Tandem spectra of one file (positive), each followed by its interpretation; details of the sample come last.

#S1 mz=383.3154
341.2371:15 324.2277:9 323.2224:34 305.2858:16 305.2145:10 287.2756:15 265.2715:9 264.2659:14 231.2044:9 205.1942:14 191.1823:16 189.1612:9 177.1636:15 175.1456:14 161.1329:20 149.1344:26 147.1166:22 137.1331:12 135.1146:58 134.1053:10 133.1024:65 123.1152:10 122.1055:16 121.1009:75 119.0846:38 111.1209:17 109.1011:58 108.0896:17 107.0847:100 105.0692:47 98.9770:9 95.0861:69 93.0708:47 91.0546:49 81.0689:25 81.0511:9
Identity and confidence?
Fragments with one fitting formula: 161.1329 C12H17+, 147.1166 C11H15+, 137.1331 C10H17+, 121.1009 C9H13+, 109.1011 C8H13+, 105.0692 C8H9+, 95.0861 C7H11+, 91.0546 C7H7+. Often a marker: 91.0546 (benzyl or tropylium); isomers are possible. No formula scored well. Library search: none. tR 10.2 min.

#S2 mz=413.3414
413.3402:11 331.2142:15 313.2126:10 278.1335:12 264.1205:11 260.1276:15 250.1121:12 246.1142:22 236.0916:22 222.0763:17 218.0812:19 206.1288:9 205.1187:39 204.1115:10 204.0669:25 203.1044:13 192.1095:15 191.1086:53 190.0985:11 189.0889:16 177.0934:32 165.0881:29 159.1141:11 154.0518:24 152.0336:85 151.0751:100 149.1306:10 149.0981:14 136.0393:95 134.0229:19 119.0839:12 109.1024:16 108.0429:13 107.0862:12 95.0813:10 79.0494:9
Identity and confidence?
Ion formula C28H45O2+; adduct and structure open. A better scan would help confirm this. Much of the strong signal is not assigned to this ion. tR 10.5 min.

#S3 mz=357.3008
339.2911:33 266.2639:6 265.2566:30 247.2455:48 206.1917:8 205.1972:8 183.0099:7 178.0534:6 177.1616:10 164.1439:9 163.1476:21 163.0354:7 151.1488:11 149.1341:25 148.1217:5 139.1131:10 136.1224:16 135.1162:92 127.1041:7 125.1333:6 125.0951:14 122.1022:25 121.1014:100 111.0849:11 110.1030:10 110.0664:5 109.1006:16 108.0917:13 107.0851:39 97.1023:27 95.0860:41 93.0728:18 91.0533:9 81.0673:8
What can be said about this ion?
C21H41O4+; most likely C21H40O4 as [M+H]+. No structure assigned. A better scan would help confirm this. tR 10.6 min.
Peak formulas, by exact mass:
  95.0860 C7H11+
  97.1023 C7H13+
  107.0851 C8H11+
  109.1006 C8H13+
  121.1014 C9H13+
  125.1333 C9H17+
  135.1162 C10H15+
  151.1488 C11H19+
  163.1476 C12H19+
  339.2911 C21H39O3+ (loss of H2O)

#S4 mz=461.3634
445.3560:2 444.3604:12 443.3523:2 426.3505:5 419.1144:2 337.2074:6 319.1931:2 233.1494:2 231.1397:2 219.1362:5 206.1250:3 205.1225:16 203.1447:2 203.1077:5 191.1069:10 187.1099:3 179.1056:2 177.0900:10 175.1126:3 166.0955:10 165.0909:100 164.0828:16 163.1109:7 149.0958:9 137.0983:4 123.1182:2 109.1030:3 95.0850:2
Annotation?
C29H49O4+; most likely C29H48O4 as [M+H]+. No structure assigned. tR 10.8 min.
Possible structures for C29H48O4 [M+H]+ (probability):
  13'-carboxy-alpha-tocopherol, Cc1c(C)c2c(c(C)c1O)CCC(C)(CCCC(C)CCCC(C)CCCC(C)C(=O)O)O2: 30%
  other: 70%
Peak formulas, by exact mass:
  149.0958 C10H13O+
  164.0828 C10H12O2+•
  165.0909 C10H13O2+
  191.1069 C12H15O2+
  203.1077 C13H15O2+
  205.1225 C13H17O2+
  444.3604 C29H48O3+•

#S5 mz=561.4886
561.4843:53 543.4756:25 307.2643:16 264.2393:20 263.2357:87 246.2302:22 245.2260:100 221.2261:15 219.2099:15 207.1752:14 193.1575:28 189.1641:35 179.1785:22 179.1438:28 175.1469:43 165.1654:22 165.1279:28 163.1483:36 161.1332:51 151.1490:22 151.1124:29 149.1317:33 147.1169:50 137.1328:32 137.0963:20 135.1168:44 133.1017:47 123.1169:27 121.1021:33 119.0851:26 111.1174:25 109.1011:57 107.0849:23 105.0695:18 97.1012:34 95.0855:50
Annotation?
Mass differences fit H2O to 543.4756. Fragments with one fitting formula: 165.1279 C11H17O+, 163.1483 C12H19+, 161.1332 C12H17+, 151.1490 C11H19+, 151.1124 C10H15O+, 147.1169 C11H15+, 137.1328 C10H17+, 137.0963 C9H13O+, 135.1168 C10H15+, 133.1017 C10H13+, 123.1169 C9H15+, 121.1021 C9H13+, 119.0851 C9H11+, 111.1174 C8H15+, 109.1011 C8H13+, 107.0849 C8H11+, 105.0695 C8H9+, 97.1012 C7H13+, 95.0855 C7H11+. No formula scored well. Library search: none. tR 10.8 min.

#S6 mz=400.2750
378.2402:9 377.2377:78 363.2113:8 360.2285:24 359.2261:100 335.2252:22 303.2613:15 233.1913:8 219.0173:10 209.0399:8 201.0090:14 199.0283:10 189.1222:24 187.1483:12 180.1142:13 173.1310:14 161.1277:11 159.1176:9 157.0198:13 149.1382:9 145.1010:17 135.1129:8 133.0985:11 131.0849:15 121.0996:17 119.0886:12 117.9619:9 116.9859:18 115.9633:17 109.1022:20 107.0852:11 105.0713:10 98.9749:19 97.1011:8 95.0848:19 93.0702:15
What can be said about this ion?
Fragments with one fitting formula: 159.1176 C12H15+, 145.1010 C11H13+, 135.1129 C5H15N2O2+, 131.0849 C10H11+, 107.0852 C8H11+, 97.1011 C7H13+, 95.0848 C7H11+, 93.0702 C7H9+. No formula scored well. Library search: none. tR 10.9 min.

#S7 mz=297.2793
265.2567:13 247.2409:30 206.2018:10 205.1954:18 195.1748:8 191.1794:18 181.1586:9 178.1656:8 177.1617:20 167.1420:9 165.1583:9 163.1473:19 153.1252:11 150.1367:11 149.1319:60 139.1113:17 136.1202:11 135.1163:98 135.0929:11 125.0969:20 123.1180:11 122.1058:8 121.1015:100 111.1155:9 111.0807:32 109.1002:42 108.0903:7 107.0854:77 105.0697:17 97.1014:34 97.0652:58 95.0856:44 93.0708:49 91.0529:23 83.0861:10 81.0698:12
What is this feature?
C19H37O2+; most likely C19H36O2 as [M+H]+. No structure assigned. Class: Fatty Acyls. tR 11.0 min.
Peak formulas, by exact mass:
  81.0698 C6H9+
  83.0861 C6H11+
  93.0708 C7H9+
  95.0856 C7H11+
  97.0652 C6H9O+
  97.1014 C7H13+
  105.0697 C8H9+
  107.0854 C8H11+
  111.0807 C7H11O+
  121.1015 C9H13+
  125.0969 C8H13O+
  135.1163 C10H15+
  139.1113 C9H15O+
  149.1319 C11H17+
  163.1473 C12H19+
  181.1586 C12H21O+
  195.1748 C13H23O+

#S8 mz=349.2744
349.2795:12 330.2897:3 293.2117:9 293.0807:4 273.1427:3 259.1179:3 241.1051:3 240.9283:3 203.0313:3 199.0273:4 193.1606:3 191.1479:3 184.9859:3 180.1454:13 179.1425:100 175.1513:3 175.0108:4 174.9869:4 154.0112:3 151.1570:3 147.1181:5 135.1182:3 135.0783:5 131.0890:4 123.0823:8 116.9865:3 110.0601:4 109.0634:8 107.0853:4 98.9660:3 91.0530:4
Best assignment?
Ion formula probably C22H37O3+. A better scan would help confirm this. tR 11.0 min.
Possible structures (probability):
  CCCC=Cc1oc(CCCCCCCCCCC(=O)O)c(C)c1C as [M+H]+: 12%
  12,15-Epoxy-13,14-dimethyleicosa-10,12,14-trienoic acid, CCCCCc1oc(C=CCCCCCCCCC(=O)O)c(C)c1C as [M+H]+: 10%
  Amphidinin A, C=C(C)CC=CC1OC(C)(CC(=C)C(C)CC(O)CC(O)CO)CC1C as [M+H-H2O]+: 3%
  other: 75%
Peak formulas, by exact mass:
  179.1425 C12H19O+
  293.2117 C18H29O3+ (loss of C4H8)

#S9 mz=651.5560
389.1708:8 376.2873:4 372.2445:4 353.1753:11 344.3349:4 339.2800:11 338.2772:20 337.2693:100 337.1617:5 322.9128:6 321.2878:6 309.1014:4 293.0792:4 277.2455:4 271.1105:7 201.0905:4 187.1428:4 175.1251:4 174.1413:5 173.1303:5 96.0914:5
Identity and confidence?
Ion formula C38H76NaO6+; adduct and structure open. tR 11.0 min.

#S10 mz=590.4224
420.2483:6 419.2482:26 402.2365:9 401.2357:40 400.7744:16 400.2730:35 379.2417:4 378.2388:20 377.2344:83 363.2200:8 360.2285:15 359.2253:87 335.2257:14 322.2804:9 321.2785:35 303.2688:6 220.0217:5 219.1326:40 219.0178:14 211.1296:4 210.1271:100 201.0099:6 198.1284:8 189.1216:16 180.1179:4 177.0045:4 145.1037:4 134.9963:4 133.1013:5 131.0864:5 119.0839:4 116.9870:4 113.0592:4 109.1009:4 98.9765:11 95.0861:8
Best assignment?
Fragments with one fitting formula: 133.1013 C10H13+, 95.0861 C7H11+. No formula scored well. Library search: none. tR 11.0 min.

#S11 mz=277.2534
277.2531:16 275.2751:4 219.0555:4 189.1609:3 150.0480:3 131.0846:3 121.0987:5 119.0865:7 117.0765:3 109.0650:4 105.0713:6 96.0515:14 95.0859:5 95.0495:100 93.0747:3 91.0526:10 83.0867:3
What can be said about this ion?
C19H33O+; most likely C19H32O as [M+H]+. No structure assigned. A better scan would help confirm this. tR 11.0 min.
Possible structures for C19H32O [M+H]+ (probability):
  3-tridecylphenol, CCCCCCCCCCCCCc1cccc(O)c1: 34%
  2-[(E)-pentadec-1-enyl]furan, CCCCCCCCCCCCCC=Cc1ccco1: 9%
  other: 57%
Peak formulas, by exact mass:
  95.0495 C6H7O+
  95.0859 C7H11+
  109.0650 C7H9O+
  119.0865 C9H11+
  277.2531 C19H33O+ (precursor)

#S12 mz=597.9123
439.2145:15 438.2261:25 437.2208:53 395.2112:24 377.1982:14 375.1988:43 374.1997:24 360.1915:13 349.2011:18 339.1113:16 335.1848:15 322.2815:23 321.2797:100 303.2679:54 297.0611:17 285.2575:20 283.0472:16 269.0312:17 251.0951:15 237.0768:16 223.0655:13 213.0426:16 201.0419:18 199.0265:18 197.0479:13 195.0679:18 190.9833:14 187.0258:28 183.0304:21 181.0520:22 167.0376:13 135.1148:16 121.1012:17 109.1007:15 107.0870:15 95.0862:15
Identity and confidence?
Fragments with one fitting formula: 121.1012 C9H13+, 109.1007 C8H13+, 95.0862 C7H11+. No formula scored well. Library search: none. tR 11.1 min.

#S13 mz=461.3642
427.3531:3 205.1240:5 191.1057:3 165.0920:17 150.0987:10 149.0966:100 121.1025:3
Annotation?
Ion formula probably C29H49O4+. Class: Prenol lipids. A better scan would help confirm this. tR 11.3 min.
Peak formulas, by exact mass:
  149.0966 C10H13O+
  165.0920 C10H13O2+

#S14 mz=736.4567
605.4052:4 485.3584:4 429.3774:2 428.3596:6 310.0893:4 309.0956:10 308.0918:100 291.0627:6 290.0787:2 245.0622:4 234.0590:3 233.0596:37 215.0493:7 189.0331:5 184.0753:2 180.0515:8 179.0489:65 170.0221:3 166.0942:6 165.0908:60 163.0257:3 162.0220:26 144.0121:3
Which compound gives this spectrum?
C39H66N3O8S+; most likely C39H65N3O8S as [M+H]+. No structure assigned. tR 11.3 min.
Peak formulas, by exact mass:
  162.0220 C5H8NO3S+
  165.0908 C10H13O2+
  291.0627 C13H11N2O6+

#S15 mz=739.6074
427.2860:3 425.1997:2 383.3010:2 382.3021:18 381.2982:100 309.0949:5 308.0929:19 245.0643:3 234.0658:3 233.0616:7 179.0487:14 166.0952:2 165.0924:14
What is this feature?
Ion formula probably C42H84NaO8+. A better scan would help confirm this. tR 11.4 min.
Peak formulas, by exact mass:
  381.2982 C21H42NaO4+

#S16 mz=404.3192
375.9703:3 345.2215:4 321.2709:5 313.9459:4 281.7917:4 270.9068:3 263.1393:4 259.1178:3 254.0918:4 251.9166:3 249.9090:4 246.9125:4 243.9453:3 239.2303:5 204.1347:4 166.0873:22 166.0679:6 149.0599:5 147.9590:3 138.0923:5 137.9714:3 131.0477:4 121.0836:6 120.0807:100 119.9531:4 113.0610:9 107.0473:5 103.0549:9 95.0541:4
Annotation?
Fragments with one fitting formula: 120.0807 C8H10N+, 103.0549 C8H7+. Often a marker: 120.0807 (phenylalanine immonium); isomers are possible. No formula scored well. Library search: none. tR 11.5 min.

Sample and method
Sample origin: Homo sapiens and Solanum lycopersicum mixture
Mass spectrometer: maXis
Material: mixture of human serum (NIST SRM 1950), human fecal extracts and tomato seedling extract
Serum percent: 0
Extract: 70/30 methanol/water, SPE Oasis HLB
Project: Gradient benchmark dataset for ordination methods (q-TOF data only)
